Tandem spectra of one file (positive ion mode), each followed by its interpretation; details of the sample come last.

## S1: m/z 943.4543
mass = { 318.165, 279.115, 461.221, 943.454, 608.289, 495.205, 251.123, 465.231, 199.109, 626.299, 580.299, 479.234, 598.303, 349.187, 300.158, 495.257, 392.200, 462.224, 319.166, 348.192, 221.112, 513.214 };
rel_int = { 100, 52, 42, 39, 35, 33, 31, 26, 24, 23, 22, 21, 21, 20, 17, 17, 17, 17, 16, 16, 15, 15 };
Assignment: Best ion formula, uncertain: C45H67N8O12S+. It comes off at 5.2 min.

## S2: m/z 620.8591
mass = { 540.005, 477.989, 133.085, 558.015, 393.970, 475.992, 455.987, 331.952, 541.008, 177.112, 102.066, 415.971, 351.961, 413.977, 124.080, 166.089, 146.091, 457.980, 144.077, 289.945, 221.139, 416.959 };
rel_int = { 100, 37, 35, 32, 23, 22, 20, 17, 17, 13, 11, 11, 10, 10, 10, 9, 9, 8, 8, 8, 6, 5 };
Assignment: Reads as inorganic or metal-containing ion. A better scan would help confirm this. It comes off at 5.9 min.

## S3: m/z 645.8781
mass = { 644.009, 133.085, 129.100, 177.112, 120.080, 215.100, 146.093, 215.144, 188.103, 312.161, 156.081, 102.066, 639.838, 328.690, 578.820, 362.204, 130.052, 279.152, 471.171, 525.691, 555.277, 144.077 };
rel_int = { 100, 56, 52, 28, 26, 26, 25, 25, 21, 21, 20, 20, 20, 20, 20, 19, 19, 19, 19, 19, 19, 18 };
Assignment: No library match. Formula: undetermined. By mass alone: 156.081 C11H10N+, 120.080 C8H10N+. It comes off at 5.1 min.

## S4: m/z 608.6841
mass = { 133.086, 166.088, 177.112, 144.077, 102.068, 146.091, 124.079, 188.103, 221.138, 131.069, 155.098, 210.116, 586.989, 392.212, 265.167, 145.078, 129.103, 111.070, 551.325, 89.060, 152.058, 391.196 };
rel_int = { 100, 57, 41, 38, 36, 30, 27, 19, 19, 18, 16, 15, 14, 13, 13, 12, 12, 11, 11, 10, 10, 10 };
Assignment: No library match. Formula: undetermined. By mass alone: 146.091 C5H12N3O2+, 89.060 C4H9O2+. It comes off at 5.5 min.

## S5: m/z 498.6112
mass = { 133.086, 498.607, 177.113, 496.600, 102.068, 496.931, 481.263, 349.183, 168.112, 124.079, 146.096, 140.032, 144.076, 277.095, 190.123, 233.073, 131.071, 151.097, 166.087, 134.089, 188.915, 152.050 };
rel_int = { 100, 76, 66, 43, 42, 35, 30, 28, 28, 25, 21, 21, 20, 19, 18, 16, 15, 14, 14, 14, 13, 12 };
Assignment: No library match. Formula: undetermined. By mass alone: 146.096 C10H12N+, 144.076 C5H10N3O2+. It comes off at 5.3 min.

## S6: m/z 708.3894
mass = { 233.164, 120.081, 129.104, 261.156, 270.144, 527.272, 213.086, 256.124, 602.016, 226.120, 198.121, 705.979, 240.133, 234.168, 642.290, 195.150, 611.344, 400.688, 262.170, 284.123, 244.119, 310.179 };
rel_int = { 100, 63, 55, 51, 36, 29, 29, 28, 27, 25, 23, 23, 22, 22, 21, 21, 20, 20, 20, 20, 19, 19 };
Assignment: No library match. Formula: undetermined. By mass alone: 120.081 C8H10N+. It comes off at 4.8 min.

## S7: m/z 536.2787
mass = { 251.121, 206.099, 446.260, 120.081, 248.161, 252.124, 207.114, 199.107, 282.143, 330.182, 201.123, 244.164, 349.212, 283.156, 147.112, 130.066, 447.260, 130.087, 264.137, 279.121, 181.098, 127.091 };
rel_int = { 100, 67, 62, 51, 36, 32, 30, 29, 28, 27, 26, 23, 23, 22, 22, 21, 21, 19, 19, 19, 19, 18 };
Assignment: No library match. Formula: undetermined. By mass alone: 130.087 C6H12NO2+, 120.081 C8H10N+. It comes off at 4.7 min.

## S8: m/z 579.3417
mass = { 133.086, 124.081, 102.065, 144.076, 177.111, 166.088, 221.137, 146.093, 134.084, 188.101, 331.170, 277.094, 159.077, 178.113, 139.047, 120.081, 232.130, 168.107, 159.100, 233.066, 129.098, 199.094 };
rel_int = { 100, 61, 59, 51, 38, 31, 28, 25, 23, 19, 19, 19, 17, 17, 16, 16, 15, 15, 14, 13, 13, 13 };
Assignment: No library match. Formula: undetermined. By mass alone: 120.081 C8H10N+. It comes off at 5.5 min.

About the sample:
Species: Homo sapiens
Mass spectrometer: maXis
Sample: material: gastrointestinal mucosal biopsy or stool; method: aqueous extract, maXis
Study: Human dataset
MassIVE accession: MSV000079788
